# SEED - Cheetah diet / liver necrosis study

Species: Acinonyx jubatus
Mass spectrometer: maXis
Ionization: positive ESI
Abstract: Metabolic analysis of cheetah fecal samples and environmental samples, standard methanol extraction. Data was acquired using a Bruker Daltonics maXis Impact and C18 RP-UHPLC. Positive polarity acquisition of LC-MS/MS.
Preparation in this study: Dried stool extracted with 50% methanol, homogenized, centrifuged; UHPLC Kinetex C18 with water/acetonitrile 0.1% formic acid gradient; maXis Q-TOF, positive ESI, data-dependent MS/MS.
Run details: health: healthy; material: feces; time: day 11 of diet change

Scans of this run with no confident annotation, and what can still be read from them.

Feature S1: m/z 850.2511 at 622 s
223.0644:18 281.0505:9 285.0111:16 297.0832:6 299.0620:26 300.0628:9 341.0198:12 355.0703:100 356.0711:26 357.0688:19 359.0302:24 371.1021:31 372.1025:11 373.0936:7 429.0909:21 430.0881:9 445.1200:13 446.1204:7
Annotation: Likely siloxane background ion.

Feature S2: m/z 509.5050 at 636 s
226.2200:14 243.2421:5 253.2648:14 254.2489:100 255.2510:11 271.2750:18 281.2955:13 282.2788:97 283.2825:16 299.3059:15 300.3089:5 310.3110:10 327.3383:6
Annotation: [M+H]+ of C32H64N2O2; a weak lead is N-[2-(tetradecanoylamino)ethyl]hexadecanamide, CCCCCCCCCCCCCCCC(=O)NCCNC(=O)CCCCCCCCCCCCC or something close to it.
Peak assignments: 243.2421 C14H31N2O+; 253.2648 C16H33N2+; 254.2489 C16H32NO+; 271.2750 C16H35N2O+; 281.2955 C18H37N2+; 282.2788 C18H36NO+; 299.3059 C18H39N2O+; 310.3110 C20H40NO+; 327.3383 C20H43N2O+
Structure candidates for C32H64N2O2 [M+H]+, most likely first: N-[2-(tetradecanoylamino)ethyl]hexadecanamide, CCCCCCCCCCCCCCCC(=O)NCCNC(=O)CCCCCCCCCCCCC: 0.50; not listed: 0.50

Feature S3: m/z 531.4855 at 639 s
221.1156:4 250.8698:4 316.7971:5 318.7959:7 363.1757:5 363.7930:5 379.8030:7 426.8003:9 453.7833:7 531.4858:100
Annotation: The ion is C32H64N2NaO2+. Another ion of the same compound would help confirm this.

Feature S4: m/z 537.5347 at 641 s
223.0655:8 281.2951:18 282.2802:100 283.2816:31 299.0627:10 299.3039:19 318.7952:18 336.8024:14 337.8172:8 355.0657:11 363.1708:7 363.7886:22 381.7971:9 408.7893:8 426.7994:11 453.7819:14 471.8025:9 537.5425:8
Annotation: [M+H]+ of C34H68N2O2; a weak lead is N-[2-(hexadecanoylamino)ethyl]hexadecanamide, CCCCCCCCCCCCCCCC(=O)NCCNC(=O)CCCCCCCCCCCCCCC or something close to it.

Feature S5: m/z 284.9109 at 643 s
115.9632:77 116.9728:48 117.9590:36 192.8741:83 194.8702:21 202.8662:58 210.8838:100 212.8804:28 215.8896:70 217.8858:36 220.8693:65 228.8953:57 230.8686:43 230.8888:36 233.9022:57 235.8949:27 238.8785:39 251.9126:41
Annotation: Likely inorganic or metal-containing ion.

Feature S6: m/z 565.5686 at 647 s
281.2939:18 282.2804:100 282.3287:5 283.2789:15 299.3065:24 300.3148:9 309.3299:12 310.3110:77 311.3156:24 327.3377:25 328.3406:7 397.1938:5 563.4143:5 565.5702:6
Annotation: [M+H]+ of C36H72N2O2; probably N-[2-(hexadecanoylamino)ethyl]octadecanamide, CCCCCCCCCCCCCCCCCC(=O)NCCNC(=O)CCCCCCCCCCCCCCC or a near isomer.
Peak assignments: 281.2939 C18H37N2+; 282.2804 C18H36NO+; 299.3065 C18H39N2O+; 310.3110 C20H40NO+; 327.3377 C20H43N2O+; 565.5702 C36H73N2O2+ (precursor)
Structure candidates for C36H72N2O2 [M+H]+, most likely first: N-[2-(hexadecanoylamino)ethyl]octadecanamide, CCCCCCCCCCCCCCCCCC(=O)NCCNC(=O)CCCCCCCCCCCCCCC: 0.73; not listed: 0.27

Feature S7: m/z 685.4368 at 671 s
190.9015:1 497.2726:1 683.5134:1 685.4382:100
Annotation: Likely siloxane background ion. A better scan would help confirm this.

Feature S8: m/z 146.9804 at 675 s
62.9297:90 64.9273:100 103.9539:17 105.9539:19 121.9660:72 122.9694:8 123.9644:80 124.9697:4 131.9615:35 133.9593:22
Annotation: Likely inorganic or metal-containing ion.

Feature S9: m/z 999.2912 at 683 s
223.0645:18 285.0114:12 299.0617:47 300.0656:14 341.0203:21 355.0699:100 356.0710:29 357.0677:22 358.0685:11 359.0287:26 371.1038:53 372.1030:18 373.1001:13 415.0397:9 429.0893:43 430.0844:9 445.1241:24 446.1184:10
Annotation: Likely siloxane background ion.

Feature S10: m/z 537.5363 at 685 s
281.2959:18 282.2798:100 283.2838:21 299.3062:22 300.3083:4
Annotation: [M+H]+ of C34H68N2O2; a weak lead is N-[2-(hexadecanoylamino)ethyl]hexadecanamide, CCCCCCCCCCCCCCCC(=O)NCCNC(=O)CCCCCCCCCCCCCCC or something close to it. Class: Fatty Acyls.
Peak assignments: 281.2959 C18H37N2+; 282.2798 C18H36NO+; 299.3062 C18H39N2O+
Structure candidates for C34H68N2O2 [M+H]+, most likely first: N-[2-(hexadecanoylamino)ethyl]hexadecanamide, CCCCCCCCCCCCCCCC(=O)NCCNC(=O)CCCCCCCCCCCCCCC: 0.68; not listed: 0.32

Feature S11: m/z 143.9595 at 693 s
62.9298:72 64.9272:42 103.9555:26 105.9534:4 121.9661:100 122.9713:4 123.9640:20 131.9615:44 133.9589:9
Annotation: Likely inorganic or metal-containing ion.

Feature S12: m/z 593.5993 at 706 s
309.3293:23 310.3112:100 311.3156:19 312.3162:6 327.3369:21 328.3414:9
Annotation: Best ion formula, uncertain: C38H77N2O2+. This spectrum alone may not be enough to confirm it.
Peak assignments: 310.3112 C20H40NO+; 327.3369 C20H43N2O+
Structure candidates for C38H76N2O2 [M+H]+, most likely first: CCCCCCCCCCCCCCCCCC(=O)NCCNC(=O)CCCCCCCCCCCCCCCCC: 0.45; N-(2-aminoethyl)-N-octadecanoyloctadecanamide, CCCCCCCCCCCCCCCCCC(=O)N(CCN)C(=O)CCCCCCCCCCCCCCCCC: 0.03; not listed: 0.52

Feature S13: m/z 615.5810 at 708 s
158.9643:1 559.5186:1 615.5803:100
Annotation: Likely inorganic or metal-containing ion. A better scan would help confirm this.

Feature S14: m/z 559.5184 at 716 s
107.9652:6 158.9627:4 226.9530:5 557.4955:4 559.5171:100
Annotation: Likely inorganic or metal-containing ion.

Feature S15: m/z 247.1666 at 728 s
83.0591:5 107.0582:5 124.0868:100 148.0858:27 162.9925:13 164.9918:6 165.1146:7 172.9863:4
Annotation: The ion is C12H19N6+. A better scan would help confirm this.
Peak assignments: 124.0868 C6H10N3+

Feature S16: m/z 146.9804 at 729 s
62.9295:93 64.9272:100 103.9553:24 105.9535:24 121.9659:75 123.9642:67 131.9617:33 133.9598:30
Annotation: Likely inorganic or metal-containing ion.

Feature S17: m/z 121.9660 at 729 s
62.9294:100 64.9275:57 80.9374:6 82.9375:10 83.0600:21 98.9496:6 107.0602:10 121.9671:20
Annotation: Likely inorganic or metal-containing ion.

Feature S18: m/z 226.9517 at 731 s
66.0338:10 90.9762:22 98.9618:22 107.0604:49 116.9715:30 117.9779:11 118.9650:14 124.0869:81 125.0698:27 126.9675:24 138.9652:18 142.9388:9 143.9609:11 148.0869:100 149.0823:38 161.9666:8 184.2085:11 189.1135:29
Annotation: Likely inorganic or metal-containing ion. A better scan would help confirm this.

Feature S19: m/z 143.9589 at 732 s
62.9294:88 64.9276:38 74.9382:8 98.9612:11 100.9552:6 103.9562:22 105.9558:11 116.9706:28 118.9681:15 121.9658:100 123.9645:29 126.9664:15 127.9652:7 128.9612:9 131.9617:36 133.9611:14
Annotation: Likely inorganic or metal-containing ion.

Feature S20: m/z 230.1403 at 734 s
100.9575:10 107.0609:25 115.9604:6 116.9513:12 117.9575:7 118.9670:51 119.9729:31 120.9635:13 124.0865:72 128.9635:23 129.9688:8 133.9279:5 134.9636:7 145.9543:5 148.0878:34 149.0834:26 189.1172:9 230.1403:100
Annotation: Best ion formula, uncertain: C12H16N5+.

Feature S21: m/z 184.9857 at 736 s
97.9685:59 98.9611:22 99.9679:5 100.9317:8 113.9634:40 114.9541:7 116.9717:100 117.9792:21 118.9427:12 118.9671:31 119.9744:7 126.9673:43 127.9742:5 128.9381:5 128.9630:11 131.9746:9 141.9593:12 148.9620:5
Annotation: Likely inorganic or metal-containing ion.

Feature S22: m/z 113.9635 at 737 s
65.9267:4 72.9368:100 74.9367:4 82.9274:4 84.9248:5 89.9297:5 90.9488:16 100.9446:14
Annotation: Probably not a sample metabolite as such: iron adduct ion, FeC2H4NO+.

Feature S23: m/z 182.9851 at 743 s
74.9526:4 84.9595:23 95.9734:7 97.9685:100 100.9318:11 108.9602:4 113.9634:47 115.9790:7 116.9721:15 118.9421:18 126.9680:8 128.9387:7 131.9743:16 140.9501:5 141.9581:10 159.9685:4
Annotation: Likely inorganic or metal-containing ion.

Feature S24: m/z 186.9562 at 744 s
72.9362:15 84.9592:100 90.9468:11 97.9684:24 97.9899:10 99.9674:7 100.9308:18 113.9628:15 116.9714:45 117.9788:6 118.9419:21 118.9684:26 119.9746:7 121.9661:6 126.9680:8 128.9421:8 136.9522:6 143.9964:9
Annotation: Likely inorganic or metal-containing ion.
